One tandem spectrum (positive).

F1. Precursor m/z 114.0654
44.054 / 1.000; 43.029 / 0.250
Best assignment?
Tentative composition C4H8N3O+. A better scan would help confirm this. Some main peaks are unassigned, so the spectrum may be mixed. Observed at 336 s.

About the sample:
Species: Homo sapiens
Acquired on: ABI Sciex 6600 TripleTOF
Study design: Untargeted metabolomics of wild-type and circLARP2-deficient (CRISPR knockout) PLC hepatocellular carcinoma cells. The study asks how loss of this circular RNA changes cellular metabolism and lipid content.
Material: Cultured cells
Genotype: circLARP2 knockout
Strain: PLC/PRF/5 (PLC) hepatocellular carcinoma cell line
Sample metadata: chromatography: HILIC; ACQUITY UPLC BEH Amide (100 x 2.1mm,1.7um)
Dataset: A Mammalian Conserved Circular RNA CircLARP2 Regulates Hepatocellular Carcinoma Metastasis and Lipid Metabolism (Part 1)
